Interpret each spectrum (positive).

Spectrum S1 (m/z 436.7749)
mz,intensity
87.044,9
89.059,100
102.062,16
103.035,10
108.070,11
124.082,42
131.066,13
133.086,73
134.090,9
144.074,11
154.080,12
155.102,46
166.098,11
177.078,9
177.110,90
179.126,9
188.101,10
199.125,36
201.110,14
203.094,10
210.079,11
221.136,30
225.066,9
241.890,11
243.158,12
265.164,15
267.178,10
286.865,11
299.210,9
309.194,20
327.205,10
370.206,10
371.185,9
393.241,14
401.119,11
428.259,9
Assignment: Low-mass fragments fit 89.059 C4H9O2+, 87.044 C4H7O2+. It comes off at 3.4 min.

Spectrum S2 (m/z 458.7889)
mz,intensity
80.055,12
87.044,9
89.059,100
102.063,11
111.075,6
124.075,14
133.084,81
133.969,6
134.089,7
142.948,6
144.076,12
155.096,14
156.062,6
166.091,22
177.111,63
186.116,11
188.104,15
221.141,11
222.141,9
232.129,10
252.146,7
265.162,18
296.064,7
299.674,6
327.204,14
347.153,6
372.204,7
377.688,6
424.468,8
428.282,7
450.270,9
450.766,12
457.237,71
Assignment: Low-mass fragments fit 144.076 C5H10N3O2+, 89.059 C4H9O2+, 87.044 C4H7O2+. It comes off at 3.4 min.

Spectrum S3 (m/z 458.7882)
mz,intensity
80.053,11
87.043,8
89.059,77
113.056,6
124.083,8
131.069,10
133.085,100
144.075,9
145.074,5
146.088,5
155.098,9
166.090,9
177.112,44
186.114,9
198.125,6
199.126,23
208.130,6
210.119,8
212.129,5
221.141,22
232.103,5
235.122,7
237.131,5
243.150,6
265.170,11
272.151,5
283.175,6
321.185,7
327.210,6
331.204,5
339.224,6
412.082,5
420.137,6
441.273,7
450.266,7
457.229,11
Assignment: Low-mass fragments fit 89.059 C4H9O2+, 87.043 C4H7O2+. It comes off at 3.4 min.

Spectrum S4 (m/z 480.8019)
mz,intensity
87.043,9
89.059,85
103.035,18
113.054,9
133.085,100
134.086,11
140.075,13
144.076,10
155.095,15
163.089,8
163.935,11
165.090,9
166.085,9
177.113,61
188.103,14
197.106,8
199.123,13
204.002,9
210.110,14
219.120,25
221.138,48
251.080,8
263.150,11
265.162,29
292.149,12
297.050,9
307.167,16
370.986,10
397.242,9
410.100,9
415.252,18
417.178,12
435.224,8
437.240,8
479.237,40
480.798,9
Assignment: Low-mass fragments fit 144.076 C5H10N3O2+, 89.059 C4H9O2+, 87.043 C4H7O2+. It comes off at 3.5 min.

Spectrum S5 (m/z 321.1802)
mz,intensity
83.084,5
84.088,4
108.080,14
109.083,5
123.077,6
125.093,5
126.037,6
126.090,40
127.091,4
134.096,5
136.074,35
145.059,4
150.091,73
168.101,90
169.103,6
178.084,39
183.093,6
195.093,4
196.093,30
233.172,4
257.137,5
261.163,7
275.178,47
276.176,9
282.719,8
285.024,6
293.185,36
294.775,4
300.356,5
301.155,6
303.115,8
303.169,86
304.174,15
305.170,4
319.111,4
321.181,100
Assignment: Ion C17H25N2O4+, likely [M+H]+ of C17H24N2O4; structure open. This scan alone may not settle the call. Estimated probability 0.80. It comes off at 3.5 min.
Peak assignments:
  108.080 C7H10N+
  126.090 C7H12NO+
  134.096 C9H12N+
  145.059 C5H9N2O3+
  150.091 C9H12NO+
  168.101 C9H14NO2+
  293.185 C16H25N2O3+
  303.169 C17H23N2O3+
  321.181 C17H25N2O4+ precursor

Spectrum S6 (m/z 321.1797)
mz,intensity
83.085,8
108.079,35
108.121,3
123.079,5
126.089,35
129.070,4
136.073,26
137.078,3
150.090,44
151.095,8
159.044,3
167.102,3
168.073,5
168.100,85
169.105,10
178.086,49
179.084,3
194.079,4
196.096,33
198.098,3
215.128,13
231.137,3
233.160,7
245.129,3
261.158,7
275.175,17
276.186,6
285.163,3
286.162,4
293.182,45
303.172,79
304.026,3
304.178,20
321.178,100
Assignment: Tentative composition C17H25N2O4+. This scan alone may not settle the call. It comes off at 3.6 min.

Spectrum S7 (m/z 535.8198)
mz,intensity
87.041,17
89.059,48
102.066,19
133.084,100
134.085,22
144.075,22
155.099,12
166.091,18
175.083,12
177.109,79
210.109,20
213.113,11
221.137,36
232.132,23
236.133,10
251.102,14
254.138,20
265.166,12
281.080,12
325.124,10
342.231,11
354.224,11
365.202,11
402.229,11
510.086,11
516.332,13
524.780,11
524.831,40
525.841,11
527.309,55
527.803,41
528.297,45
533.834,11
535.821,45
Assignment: Low-mass fragments fit 144.075 C5H10N3O2+, 89.059 C4H9O2+. It comes off at 3.6 min.

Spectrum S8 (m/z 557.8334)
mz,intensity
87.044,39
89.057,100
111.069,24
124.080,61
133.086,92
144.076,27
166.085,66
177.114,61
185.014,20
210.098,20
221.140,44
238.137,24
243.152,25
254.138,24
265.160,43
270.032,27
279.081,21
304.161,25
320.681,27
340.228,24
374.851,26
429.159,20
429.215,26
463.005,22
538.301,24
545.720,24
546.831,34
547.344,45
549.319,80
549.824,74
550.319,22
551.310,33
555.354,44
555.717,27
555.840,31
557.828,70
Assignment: Low-mass fragments fit 144.076 C5H10N3O2+, 133.086 C6H13O3+, 87.044 C4H7O2+. It comes off at 3.6 min.

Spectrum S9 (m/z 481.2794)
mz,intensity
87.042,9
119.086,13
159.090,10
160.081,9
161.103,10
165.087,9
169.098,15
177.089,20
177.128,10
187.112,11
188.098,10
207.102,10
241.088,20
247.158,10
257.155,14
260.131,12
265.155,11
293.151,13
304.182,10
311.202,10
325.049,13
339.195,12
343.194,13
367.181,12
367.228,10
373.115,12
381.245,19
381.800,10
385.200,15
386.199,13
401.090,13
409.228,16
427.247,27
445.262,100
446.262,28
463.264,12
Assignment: Precursor loses 3 H2O to 427.247. Low-mass fragments fit 119.086 C9H11+. It comes off at 3.7 min.

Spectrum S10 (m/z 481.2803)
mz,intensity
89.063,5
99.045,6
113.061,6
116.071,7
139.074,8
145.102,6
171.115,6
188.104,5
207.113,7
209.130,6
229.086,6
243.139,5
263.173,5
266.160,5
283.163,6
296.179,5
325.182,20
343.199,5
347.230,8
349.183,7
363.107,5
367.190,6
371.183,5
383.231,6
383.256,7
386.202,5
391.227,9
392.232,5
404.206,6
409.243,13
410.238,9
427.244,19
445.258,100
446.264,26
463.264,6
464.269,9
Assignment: Precursor loses 2 H2O to 445.258. Low-mass fragments fit 116.071 C5H10NO2+. It comes off at 3.7 min.

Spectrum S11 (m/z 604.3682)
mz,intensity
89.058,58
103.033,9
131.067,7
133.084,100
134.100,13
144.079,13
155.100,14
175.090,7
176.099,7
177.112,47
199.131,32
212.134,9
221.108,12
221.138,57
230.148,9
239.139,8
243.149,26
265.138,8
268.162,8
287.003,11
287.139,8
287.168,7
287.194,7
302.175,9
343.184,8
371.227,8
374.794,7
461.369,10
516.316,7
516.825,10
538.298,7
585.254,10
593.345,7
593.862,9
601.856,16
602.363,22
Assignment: Tentative composition C30H54NO11+. Some main peaks are unassigned, so the spectrum may be mixed. It comes off at 3.7 min.

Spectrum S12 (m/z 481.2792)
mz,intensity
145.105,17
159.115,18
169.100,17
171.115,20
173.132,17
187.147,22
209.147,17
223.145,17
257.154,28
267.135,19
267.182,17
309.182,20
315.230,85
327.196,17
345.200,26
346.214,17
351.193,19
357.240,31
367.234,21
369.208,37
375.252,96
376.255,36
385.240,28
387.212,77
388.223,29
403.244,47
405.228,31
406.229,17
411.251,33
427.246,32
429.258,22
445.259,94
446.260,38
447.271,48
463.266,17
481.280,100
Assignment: Ion C26H41O8+, likely [M+H]+ of C26H40O8; structure open. It comes off at 3.7 min.

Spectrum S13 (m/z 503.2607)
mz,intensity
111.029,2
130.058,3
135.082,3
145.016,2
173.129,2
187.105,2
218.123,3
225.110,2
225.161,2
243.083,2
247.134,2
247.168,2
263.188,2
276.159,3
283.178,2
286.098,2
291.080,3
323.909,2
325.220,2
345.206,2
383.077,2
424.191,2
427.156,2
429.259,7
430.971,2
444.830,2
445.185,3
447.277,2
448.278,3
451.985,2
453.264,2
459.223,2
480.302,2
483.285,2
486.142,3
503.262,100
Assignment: Tentative composition C26H40NaO8+. This scan alone may not settle the call. It comes off at 3.7 min.

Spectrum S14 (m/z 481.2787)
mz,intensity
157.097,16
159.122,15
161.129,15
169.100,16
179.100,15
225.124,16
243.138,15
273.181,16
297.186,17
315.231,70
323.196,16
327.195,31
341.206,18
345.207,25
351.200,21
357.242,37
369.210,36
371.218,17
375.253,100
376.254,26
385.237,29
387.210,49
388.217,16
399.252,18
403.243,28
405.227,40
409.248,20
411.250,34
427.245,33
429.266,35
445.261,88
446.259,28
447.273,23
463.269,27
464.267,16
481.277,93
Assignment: Ion C26H41O8+, likely [M+H]+ of C26H40O8; structure open. It comes off at 3.7 min.

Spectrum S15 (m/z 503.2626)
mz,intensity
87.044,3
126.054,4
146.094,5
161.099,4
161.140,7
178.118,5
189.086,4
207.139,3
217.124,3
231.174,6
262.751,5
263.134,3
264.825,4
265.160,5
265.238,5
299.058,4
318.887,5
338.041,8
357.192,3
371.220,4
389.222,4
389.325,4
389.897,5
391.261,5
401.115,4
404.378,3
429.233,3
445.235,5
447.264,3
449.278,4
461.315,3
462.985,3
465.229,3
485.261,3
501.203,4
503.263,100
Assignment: Tentative composition C26H40NaO8+. This scan alone may not settle the call. It comes off at 3.7 min.

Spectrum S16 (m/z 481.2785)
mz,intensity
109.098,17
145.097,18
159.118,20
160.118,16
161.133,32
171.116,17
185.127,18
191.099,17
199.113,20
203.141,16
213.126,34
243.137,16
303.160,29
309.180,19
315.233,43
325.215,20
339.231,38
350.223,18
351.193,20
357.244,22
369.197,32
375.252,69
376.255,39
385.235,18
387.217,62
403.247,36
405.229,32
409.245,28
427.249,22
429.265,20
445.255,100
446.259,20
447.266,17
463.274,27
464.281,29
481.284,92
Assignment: Precursor loses 2 H2O to 445.255. Low-mass fragments fit 171.116 C13H15+, 161.133 C12H17+. It comes off at 3.8 min.

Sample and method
Sample origin: Homo sapiens
Mass spectrometer: maXis
Preparation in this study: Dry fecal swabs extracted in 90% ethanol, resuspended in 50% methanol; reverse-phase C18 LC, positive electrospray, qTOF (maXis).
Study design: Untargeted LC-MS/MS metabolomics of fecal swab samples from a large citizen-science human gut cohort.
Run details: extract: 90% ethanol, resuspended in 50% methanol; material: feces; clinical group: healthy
Study: AmericanGut3K dataset
